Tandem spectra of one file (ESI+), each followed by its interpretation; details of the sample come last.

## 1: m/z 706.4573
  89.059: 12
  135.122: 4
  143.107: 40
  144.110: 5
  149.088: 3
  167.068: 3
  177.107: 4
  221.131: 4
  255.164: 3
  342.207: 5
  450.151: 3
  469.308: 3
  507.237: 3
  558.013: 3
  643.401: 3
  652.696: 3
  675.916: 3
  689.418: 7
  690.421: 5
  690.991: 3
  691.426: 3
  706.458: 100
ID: Ion formula probably C32H68NO15+. A better scan would help confirm this. RT 4.4 min.

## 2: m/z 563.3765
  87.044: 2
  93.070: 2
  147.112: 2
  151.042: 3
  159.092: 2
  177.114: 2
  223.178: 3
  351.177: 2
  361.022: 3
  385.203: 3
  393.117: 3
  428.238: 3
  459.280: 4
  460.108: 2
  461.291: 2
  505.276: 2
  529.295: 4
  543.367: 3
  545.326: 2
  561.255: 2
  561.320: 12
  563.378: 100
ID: Ion formula C27H56NaO10+; adduct and structure open. This ion alone may not settle the call. RT 4.7 min.

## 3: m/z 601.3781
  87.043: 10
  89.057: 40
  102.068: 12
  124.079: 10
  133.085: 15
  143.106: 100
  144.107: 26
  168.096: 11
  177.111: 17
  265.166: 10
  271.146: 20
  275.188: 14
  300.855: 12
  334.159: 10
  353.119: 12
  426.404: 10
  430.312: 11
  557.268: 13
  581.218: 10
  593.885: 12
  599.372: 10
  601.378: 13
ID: Ion formula probably C28H57O13+. A better scan would help confirm this. RT 4.4 min.

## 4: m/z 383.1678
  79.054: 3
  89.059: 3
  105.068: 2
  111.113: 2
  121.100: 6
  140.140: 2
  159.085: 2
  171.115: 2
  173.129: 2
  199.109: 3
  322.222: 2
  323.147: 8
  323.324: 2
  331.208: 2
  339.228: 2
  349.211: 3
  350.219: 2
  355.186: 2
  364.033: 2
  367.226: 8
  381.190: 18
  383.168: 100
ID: Ion formula probably C17H28NaO8+. A better scan would help confirm this. RT 4.6 min.

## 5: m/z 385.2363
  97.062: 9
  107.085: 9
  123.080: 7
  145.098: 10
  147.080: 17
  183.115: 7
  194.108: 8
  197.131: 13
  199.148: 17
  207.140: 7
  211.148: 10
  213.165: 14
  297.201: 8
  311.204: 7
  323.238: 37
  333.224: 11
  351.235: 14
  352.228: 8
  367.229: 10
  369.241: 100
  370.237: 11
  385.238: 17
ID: Ion formula probably C24H33O4+. RT 4.7 min.

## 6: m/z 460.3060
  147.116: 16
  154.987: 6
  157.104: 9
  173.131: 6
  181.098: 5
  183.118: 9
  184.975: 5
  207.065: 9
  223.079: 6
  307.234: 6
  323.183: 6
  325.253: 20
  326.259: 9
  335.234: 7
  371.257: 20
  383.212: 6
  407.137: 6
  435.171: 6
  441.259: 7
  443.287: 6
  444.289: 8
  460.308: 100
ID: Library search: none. No confident formula. Low-mass fragments fit 147.116 C11H15+. RT 4.7 min.

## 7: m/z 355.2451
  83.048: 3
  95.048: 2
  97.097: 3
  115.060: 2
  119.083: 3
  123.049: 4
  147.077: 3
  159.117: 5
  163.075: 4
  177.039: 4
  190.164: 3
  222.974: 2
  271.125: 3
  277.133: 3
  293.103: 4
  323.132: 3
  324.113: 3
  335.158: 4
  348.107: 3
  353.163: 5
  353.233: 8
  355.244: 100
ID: Ion formula probably C18H36NaO5+. This ion alone may not settle the call. RT 4.7 min.

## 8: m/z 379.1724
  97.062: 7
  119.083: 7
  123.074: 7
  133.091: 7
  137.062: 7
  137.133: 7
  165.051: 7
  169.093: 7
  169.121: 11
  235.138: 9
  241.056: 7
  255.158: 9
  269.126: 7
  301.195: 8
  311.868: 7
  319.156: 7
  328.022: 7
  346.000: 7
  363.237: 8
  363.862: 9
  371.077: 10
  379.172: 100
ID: Ion formula probably C18H28NaO7+. A better scan would help confirm this. RT 4.5 min.

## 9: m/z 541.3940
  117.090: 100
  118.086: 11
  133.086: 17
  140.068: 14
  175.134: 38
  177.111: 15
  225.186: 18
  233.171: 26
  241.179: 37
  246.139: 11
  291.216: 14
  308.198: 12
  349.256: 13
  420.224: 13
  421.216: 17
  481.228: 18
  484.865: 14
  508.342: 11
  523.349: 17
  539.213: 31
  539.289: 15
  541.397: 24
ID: Ion formula probably C27H57O10+. RT 4.7 min.

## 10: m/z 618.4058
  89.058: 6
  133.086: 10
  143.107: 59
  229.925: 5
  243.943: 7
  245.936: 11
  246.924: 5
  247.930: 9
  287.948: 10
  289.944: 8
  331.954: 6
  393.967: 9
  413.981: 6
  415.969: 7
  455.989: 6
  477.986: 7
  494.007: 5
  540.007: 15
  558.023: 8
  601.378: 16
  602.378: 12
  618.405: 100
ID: Ion formula C28H60NO13+; adduct and structure open. A better scan would help confirm this. RT 4.4 min.

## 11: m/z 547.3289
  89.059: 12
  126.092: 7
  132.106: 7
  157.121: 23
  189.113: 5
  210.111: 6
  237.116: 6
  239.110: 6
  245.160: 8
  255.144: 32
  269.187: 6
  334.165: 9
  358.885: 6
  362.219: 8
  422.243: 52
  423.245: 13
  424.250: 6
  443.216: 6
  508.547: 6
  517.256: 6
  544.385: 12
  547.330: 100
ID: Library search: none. No confident formula. Low-mass fragments fit 89.059 C4H9O2+. Commonly read as 89.059 (polyethylene glycol unit), though other structures fit. RT 4.6 min.

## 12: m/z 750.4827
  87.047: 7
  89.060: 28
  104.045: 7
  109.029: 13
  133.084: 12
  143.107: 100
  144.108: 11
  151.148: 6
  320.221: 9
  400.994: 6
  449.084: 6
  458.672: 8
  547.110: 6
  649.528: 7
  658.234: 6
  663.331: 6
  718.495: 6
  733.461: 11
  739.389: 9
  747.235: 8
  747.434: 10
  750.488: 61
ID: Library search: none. No confident formula. Low-mass fragments fit 151.148 C11H19+, 89.060 C4H9O2+. Commonly read as 89.060 (polyethylene glycol unit), though other structures fit. RT 4.5 min.

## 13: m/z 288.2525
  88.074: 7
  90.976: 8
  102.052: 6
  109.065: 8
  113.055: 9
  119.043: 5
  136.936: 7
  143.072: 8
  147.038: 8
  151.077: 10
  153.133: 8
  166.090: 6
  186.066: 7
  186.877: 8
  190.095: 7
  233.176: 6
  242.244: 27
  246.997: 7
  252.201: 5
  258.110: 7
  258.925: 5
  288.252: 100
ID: Ion formula C16H34NO3+; adduct and structure open. A better scan would help confirm this. RT 4.7 min.

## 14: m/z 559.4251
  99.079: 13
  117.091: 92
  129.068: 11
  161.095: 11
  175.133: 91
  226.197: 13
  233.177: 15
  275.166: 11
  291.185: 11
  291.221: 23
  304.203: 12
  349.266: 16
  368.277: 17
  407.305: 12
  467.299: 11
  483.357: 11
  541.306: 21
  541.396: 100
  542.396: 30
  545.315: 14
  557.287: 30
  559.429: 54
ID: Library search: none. No confident formula. Mass differences fit NH3 to 542.396. Low-mass fragments fit 117.091 C6H13O2+. RT 4.7 min.

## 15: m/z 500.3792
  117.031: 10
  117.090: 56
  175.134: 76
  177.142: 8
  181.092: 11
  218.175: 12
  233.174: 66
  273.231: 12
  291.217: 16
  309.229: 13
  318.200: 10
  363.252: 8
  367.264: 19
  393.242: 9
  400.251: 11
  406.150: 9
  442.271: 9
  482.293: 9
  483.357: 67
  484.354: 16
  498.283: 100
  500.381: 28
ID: Ion formula probably C24H54NO9+. RT 4.4 min.

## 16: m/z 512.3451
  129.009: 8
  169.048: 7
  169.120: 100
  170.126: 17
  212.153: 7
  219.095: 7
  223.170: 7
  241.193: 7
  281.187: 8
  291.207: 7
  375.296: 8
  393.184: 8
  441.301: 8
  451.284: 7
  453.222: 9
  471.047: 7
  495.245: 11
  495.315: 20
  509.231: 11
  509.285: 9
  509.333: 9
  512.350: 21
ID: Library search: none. No confident formula. Mass differences fit NH3 to 495.315. RT 4.6 min.

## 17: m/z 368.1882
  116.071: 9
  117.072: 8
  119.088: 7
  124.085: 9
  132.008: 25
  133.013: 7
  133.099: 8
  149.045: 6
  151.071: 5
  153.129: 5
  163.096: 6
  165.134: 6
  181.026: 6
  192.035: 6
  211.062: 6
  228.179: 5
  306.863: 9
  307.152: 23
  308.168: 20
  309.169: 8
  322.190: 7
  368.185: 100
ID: Ion formula C19H30NO4S+; adduct and structure open. A better scan would help confirm this. RT 4.4 min.

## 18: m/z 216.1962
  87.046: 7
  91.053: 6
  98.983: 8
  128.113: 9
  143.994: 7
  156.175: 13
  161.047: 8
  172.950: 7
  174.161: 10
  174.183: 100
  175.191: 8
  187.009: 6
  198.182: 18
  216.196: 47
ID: Ion formula C12H26NO2+; adduct and structure open. A better scan would help confirm this. RT 4.5 min.

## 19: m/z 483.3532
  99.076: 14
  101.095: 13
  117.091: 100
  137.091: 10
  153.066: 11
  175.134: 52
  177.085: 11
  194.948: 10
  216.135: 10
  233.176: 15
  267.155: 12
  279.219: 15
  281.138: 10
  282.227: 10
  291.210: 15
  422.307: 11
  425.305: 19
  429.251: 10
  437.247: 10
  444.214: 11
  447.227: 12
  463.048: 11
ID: Likely PPG (8), CC(O)COC(C)COC(C)COC(C)COC(C)COC(C)COC(C)COC(C)CO (C24H50O9, [M+H]+). RT 4.4 min.

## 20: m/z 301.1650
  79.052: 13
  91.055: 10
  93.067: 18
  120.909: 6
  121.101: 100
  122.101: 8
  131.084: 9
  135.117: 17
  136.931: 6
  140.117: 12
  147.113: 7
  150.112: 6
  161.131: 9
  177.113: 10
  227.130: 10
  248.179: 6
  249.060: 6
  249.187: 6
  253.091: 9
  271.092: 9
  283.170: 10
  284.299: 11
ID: Ion formula probably C15H25O6+. RT 4.6 min.
Peak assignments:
- 121.101 C9H13+
- 135.117 C10H15+
- 161.131 C12H17+

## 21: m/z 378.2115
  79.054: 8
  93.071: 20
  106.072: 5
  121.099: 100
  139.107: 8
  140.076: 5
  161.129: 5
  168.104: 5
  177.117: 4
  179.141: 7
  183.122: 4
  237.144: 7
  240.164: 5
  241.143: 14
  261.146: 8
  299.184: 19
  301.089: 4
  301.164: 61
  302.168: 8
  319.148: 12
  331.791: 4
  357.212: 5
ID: Ion formula C17H32NO8+; adduct and structure open. A better scan would help confirm this. RT 4.6 min.

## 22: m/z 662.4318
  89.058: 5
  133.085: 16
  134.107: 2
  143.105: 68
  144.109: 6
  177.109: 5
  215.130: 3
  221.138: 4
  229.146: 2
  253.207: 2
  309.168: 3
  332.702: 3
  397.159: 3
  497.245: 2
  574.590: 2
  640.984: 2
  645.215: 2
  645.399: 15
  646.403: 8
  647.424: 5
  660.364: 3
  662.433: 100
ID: Ion formula C30H64NO14+; adduct and structure open. A better scan would help confirm this. RT 4.4 min.
Peak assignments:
- 133.085 C6H13O3+
- 143.105 C8H15O2+
- 221.138 C10H21O5+
- 645.399 C30H61O14+ (loss of NH3)
- 662.433 precursor

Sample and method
Organism: Homo sapiens
Instrument: maXis impact HD
Sample: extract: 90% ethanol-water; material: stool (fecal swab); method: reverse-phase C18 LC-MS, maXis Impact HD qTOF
Project: American Gut Phase 1 - Metabolomics
